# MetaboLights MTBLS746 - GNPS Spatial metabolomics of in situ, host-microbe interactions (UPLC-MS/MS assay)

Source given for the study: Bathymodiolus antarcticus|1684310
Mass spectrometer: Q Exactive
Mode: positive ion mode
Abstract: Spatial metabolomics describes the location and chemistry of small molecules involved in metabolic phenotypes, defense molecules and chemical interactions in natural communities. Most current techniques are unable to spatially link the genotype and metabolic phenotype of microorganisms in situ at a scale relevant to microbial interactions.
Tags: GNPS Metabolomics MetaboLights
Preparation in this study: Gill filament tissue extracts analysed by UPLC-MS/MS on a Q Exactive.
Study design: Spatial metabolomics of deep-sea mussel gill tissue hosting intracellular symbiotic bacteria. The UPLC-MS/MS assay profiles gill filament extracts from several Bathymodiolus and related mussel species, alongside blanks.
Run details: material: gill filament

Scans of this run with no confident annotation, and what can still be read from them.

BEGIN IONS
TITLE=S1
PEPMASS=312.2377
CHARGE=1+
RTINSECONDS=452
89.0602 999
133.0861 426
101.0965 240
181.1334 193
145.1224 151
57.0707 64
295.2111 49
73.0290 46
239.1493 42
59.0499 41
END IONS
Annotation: [M+NH4]+ of C14H30O6, probably 2-[2-[2-[2-(2-butoxyethoxy)ethoxy]ethoxy]ethoxy]ethanol, CCCCOCCOCCOCCOCCOCCO. Class: Organooxygen compounds. (p = 0.73).
Peaks: 57.0707 C4H9+ (*CCCC); 59.0499 C3H7O+; 73.0290 C3H5O2+; 89.0602 C4H9O2+ (*CCOCCO); 101.0965 C6H13O+ (*CCOCCCC); 133.0861 C6H13O3+ (*CCOCCOCCO); 145.1224 C8H17O2+ (*CCOCCOCCCC); 239.1493 C10H23O6+ (*OCCOCCOCCOCCOCCO)
Chance of each structure for C14H30O6 [M+NH4]+: 73% 2-[2-[2-[2-(2-butoxyethoxy)ethoxy]ethoxy]ethoxy]ethanol, CCCCOCCOCCOCCOCCOCCO; 27% not listed

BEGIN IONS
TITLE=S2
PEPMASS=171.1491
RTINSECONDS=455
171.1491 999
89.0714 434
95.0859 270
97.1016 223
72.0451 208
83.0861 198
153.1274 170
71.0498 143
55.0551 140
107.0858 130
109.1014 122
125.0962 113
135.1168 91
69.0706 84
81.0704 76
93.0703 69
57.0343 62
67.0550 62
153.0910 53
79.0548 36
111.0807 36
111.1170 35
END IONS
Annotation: Tentatively 3-Cyclohexyl-1,1-dimethylurea, CN(C)C(=O)NC1CCCCC1 (C9H18N2O, [M+H]+). (p = 0.54).
Peaks: 55.0551 C4H7+; 57.0343 C3H5O+; 67.0550 C5H7+; 69.0706 C5H9+; 71.0498 C4H7O+; 72.0451 C3H6NO+ (C6H13N lost); 79.0548 C6H7+ (C3H12N2O lost); 81.0704 C6H9+ (C3H10N2O lost); 83.0861 C6H11+ (C3H8N2O lost); 89.0714 C3H9N2O+ (C6H10 lost); 93.0703 C7H9+ (C2H10N2O lost); 95.0859 C7H11+ (C2H8N2O lost); 97.1016 C7H13+ (C2H6N2O lost); 107.0858 C8H11+ (CH8N2O lost); 109.1014 C8H13+ (CH6N2O lost); 111.0807 C7H11O+ (C2H8N2 lost); 111.1170 C8H15+ (CH4N2O lost); 125.0962 C8H13O+ (CH6N2 lost); 171.1491 C9H19N2O+ (precursor)
Chance of each structure for C9H18N2O [M+H]+: 54% 3-Cyclohexyl-1,1-dimethylurea, CN(C)C(=O)NC1CCCCC1; 46% not listed

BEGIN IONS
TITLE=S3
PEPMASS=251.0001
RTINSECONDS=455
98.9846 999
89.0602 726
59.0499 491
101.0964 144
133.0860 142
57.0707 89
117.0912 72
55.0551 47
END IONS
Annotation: No annotation.

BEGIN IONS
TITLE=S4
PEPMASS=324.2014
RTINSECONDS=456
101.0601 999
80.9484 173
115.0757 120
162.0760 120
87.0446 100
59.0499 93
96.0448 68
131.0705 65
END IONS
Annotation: Best ion formula, uncertain: C14H30NO7+. This spectrum alone may not be enough to confirm it. (p = 0.72).
Peaks: 59.0499 C3H7O+; 87.0446 C4H7O2+; 101.0601 C5H9O2+; 115.0757 C6H11O2+; 131.0705 C6H11O3+; 162.0760 C6H12NO4+

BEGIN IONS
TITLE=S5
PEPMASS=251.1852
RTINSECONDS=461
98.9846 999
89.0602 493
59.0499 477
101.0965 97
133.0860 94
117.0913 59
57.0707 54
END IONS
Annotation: C12H27O5+; most likely C12H26O5 as [M+H]+. No structure assigned. Some main peaks are unassigned, so the spectrum may be mixed.

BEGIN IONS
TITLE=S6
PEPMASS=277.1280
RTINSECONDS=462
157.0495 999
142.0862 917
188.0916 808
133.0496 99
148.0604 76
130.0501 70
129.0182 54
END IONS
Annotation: Tentatively Triethyl citrate, CCOC(=O)CC(O)(CC(=O)OCC)C(=O)OCC (C12H20O7, [M+H]+). Some main peaks are unassigned, so the spectrum may be mixed.

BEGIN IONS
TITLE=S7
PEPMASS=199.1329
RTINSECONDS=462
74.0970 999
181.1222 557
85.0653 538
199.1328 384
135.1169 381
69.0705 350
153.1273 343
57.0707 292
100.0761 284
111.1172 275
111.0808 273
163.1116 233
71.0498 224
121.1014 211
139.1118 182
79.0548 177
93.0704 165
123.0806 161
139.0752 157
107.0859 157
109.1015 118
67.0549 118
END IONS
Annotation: C11H19O3+; most likely C11H18O3 as [M+H]+. No structure assigned. (p = 0.76).
Peaks: 57.0707 C4H9+; 67.0549 C5H7+; 69.0705 C5H9+; 71.0498 C4H7O+; 79.0548 C6H7+; 85.0653 C5H9O+; 93.0704 C7H9+; 107.0859 C8H11+ (C3H8O3 lost); 109.1015 C8H13+ (C3H6O3 lost); 111.0808 C7H11O+ (C4H8O2 lost); 111.1172 C8H15+ (C3H4O3 lost); 121.1014 C9H13+ (C2H6O3 lost); 123.0806 C8H11O+ (C3H8O2 lost); 135.1169 C10H15+ (CH2O2 + H2O lost); 139.0752 C8H11O2+ (C3H8O lost); 139.1118 C9H15O+ (C2H4O2 lost); 153.1273 C10H17O+ (CH2O2 lost); 163.1116 C11H15O+ (2 H2O lost); 181.1222 C11H17O2+ (H2O lost); 199.1328 C11H19O3+ (precursor)

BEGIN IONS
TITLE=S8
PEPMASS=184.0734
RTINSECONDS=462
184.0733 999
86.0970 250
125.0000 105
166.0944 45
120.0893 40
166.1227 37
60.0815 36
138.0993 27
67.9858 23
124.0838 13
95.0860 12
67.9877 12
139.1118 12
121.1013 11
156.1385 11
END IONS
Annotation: Best ion formula, uncertain: C5H15NO4P+. This spectrum alone may not be enough to confirm it. (p = 0.77).
Peaks: 60.0815 C3H10N+; 86.0970 C5H12N+ (H3PO4 lost); 125.0000 C2H6O4P+ (C3H9N lost); 184.0733 C5H15NO4P+ (precursor)

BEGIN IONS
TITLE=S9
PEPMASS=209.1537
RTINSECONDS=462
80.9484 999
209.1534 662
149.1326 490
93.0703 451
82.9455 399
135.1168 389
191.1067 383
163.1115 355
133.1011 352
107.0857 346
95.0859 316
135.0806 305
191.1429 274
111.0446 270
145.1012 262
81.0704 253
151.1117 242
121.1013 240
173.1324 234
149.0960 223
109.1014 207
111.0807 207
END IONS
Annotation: Ion formula C13H21O2+; adduct and structure open. (p = 1.00).
Peaks: 81.0704 C6H9+; 93.0703 C7H9+; 95.0859 C7H11+; 107.0857 C8H11+; 109.1014 C8H13+; 111.0446 C6H7O2+ (C7H14 lost); 111.0807 C7H11O+ (C6H10O lost); 121.1013 C9H13+ (C4H8O2 lost); 133.1011 C10H13+ (C3H8O2 lost); 135.0806 C9H11O+ (C4H10O lost); 135.1168 C10H15+ (C3H6O2 lost); 145.1012 C11H13+ (C2H8O2 lost); 149.0960 C10H13O+ (C3H8O lost); 149.1326 C11H17+ (C2H4O2 lost); 151.1117 C10H15O+ (C3H6O lost); 163.1115 C11H15O+ (C2H6O lost); 173.1324 C13H17+ (2 H2O lost); 191.1429 C13H19O+ (H2O lost); 209.1534 C13H21O2+ (precursor)
Chance of each structure for C13H20O2 [M+H]+: 19% CC(=O)C=CC12OC1(C)CCCC2(C)C; 81% not listed

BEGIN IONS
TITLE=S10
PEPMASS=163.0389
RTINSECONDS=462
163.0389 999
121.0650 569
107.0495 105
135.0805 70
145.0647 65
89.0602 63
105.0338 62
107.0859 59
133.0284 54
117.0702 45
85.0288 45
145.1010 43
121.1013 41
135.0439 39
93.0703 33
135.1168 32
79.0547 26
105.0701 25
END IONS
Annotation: Best ion formula, uncertain: C9H7O3+. This spectrum alone may not be enough to confirm it.

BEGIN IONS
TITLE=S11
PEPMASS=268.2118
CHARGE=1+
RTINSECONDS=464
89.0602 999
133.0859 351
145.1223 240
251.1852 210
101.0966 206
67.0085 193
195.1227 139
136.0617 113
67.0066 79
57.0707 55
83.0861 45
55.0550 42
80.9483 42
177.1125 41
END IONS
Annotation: [M+NH4]+ of C12H26O5, probably Tetraethyleneglycol monobutyl ether, CCCCOCCOCCOCCOCCO. Class: Organooxygen compounds. (p = 0.88).
Peaks: 55.0550 C4H7+; 57.0707 C4H9+ (*CCCC); 83.0861 C6H11+; 89.0602 C4H9O2+ (*CCOCCO); 101.0966 C6H13O+ (*CCOCCCC); 133.0859 C6H13O3+ (*CCOCCOCCO); 145.1223 C8H17O2+ (*CCOCCOCCCC); 195.1227 C8H19O5+ (*OCCOCCOCCOCCO); 251.1852 C12H27O5+ (NH3 lost)
Chance of each structure for C12H26O5 [M+NH4]+: 88% Tetraethyleneglycol monobutyl ether, CCCCOCCOCCOCCOCCO; 12% not listed

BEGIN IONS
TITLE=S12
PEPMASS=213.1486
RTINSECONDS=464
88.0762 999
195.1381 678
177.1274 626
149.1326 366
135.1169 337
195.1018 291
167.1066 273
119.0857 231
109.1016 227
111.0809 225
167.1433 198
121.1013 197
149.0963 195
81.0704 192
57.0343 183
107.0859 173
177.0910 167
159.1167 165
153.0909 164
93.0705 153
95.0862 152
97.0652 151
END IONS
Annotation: C12H21O3+; most likely C12H20O3 as [M+H]+. No structure assigned. (p = 0.85).
Peaks: 57.0343 C3H5O+; 81.0704 C6H9+; 93.0705 C7H9+; 95.0862 C7H11+; 97.0652 C6H9O+; 107.0859 C8H11+; 109.1016 C8H13+; 111.0809 C7H11O+; 119.0857 C9H11+ (C3H10O3 lost); 121.1013 C9H13+ (C3H8O3 lost); 135.1169 C10H15+ (C2H6O3 lost); 149.0963 C10H13O+ (C2H8O2 lost); 149.1326 C11H17+ (CH2O2 + H2O lost); 153.0909 C9H13O2+ (C3H8O lost); 159.1167 C12H15+ (3 H2O lost); 167.1066 C10H15O2+ (C2H6O lost); 167.1433 C11H19O+ (CH2O2 lost); 177.1274 C12H17O+ (2 H2O lost); 195.1381 C12H19O2+ (H2O lost)

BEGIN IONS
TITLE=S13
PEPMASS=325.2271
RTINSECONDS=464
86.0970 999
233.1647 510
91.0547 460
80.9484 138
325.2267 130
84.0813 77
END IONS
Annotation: [M]+ of C21H29N2O, probably Denatonium, CC[N+](CC)(CC(=O)Nc1c(C)cccc1C)Cc1ccccc1. Class: Carboxylic acids and derivatives. (p = 0.90).
Peaks: 84.0813 C5H10N+; 86.0970 C5H12N+; 91.0547 C7H7+ benzyl/tropylium; 233.1647 C14H21N2O+ (C7H8 lost); 325.2267 C21H29N2O+ (precursor)
Chance of each structure for C21H29N2O [M]+: 90% Denatonium, CC[N+](CC)(CC(=O)Nc1c(C)cccc1C)Cc1ccccc1; 10% not listed

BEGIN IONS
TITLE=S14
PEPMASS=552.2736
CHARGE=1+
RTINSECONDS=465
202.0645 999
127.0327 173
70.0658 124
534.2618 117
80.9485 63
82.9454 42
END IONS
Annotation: Candidate ion formulas, none certain: C27H42N3O7S+, score 0.71. If right, neutral C27H41N3O7S, [M+H]+. Under C27H42N3O7S+: fragment formulas: 202.0645 C7H12N3O2S+, 127.0327 C5H7N2S+, 70.0658 C4H8N+.

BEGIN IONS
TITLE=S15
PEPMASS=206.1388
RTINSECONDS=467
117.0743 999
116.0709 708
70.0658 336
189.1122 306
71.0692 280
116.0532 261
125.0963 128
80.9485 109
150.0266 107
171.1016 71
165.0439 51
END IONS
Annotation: Ion formula C9H20NO4+; adduct and structure open.

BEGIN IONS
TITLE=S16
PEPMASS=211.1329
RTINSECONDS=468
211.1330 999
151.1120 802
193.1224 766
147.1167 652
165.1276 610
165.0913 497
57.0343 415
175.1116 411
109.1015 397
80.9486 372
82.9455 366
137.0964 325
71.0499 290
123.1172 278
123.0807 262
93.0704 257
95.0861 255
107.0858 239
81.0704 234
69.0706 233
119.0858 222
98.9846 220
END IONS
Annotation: C12H19O3+; most likely C12H18O3 as [M+H]+. No structure assigned. (p = 0.81).
Peaks: 57.0343 C3H5O+; 69.0706 C5H9+; 71.0499 C4H7O+; 81.0704 C6H9+; 93.0704 C7H9+; 95.0861 C7H11+; 107.0858 C8H11+; 109.1015 C8H13+; 119.0858 C9H11+ (C3H8O3 lost); 123.0807 C8H11O+ (C4H8O2 lost); 123.1172 C9H15+ (C3H4O3 lost); 137.0964 C9H13O+ (C3H6O2 lost); 147.1167 C11H15+ (CH2O2 + H2O lost); 151.1120 C10H15O+ (C2H4O2 lost); 165.0913 C10H13O2+ (C2H6O lost); 165.1276 C11H17O+ (CH2O2 lost); 175.1116 C12H15O+ (2 H2O lost); 193.1224 C12H17O2+ (H2O lost); 211.1330 C12H19O3+ (precursor)

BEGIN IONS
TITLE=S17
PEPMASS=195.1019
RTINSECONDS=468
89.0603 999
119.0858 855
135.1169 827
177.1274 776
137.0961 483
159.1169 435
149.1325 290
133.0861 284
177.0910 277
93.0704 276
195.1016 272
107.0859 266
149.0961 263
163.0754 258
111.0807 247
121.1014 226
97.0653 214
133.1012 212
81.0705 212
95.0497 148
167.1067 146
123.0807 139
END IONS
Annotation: C11H15O3+; most likely C11H14O3 as [M+H]+. No structure assigned. (p = 0.87).
Peaks: 81.0705 C6H9+; 93.0704 C7H9+; 95.0497 C6H7O+; 97.0653 C6H9O+ (C5H6O2 lost); 107.0859 C8H11+ (C3H4O3 lost); 111.0807 C7H11O+ (C4H4O2 lost); 119.0858 C9H11+ (C2H4O3 lost); 121.1014 C9H13+ (C2H2O3 lost); 123.0807 C8H11O+ (C3H4O2 lost); 133.1012 C10H13+ (CH2O3 lost); 137.0961 C9H13O+ (C2H2O2 lost); 149.0961 C10H13O+ (CH2O2 lost); 163.0754 C10H11O2+ (CH4O lost); 167.1067 C10H15O2+ (CO lost); 177.0910 C11H13O2+ (H2O lost); 195.1016 C11H15O3+ (precursor)

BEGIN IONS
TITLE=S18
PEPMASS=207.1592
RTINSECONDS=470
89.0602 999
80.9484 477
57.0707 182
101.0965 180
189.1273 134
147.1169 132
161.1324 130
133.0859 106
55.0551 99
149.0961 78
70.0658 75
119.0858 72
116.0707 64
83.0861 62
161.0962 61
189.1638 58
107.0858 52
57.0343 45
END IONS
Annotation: [M+H]+ of C10H22O4; probably Triethylene glycol monobutyl ether, CCCCOCCOCCOCCO or a near isomer. Class: Organooxygen compounds. (p = 0.73).
Peaks: 55.0551 C4H7+; 57.0343 C3H5O+; 57.0707 C4H9+; 83.0861 C6H11+; 89.0602 C4H9O2+; 101.0965 C6H13O+; 107.0858 C8H11+; 119.0858 C9H11+ (CH12O4 lost); 133.0859 C6H13O3+ (C4H10O lost)
Chance of each structure for C10H22O4 [M+H]+: 18% Triethylene glycol monobutyl ether, CCCCOCCOCCOCCO; 82% not listed

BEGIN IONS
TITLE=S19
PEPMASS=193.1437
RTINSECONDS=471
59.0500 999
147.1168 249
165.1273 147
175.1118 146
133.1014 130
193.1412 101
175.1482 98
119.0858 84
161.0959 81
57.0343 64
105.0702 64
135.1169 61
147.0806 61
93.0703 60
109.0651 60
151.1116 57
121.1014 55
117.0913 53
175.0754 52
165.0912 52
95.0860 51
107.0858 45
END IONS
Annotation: C9H21O4+; most likely C9H20O4 as [M+H]+. No structure assigned. Class: Organooxygen compounds. This scan alone may not settle the call. (p = 0.91).
Peaks: 57.0343 C3H5O+; 59.0500 C3H7O+; 93.0703 C7H9+; 95.0860 C7H11+ (C2H10O4 lost); 105.0702 C8H9+ (CH12O4 lost); 107.0858 C8H11+ (CH10O4 lost); 109.0651 C7H9O+ (C2H12O3 lost); 117.0913 C6H13O2+ (C3H8O2 lost); 121.1014 C9H13+ (H8O4 lost)
Chance of each structure for C9H20O4 [M+H]+: 30% 2-[2-(2-hydroxypropoxy)propoxy]propan-1-ol, CC(O)COC(C)COC(C)CO; 6% 3-[3-(3-hydroxypropoxy)propoxy]propan-1-ol, OCCCOCCCOCCCO; 64% not listed

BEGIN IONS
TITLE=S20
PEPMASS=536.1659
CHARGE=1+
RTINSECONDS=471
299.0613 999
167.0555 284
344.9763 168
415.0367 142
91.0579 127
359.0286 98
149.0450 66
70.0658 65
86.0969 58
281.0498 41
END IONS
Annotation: Reads as siloxane background ion. (p = 0.95)

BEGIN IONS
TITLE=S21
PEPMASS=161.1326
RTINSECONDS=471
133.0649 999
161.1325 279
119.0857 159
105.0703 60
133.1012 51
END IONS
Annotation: Ion formula C12H17+; adduct and structure open.

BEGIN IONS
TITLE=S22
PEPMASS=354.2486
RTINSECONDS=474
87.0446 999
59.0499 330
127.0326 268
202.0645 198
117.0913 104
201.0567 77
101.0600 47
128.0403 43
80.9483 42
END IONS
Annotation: Best ion formula, uncertain: C16H36NO7+. This scan alone may not settle the call. (p = 0.81).
Peaks: 59.0499 C3H7O+; 87.0446 C4H7O2+; 101.0600 C5H9O2+; 117.0913 C6H13O2+
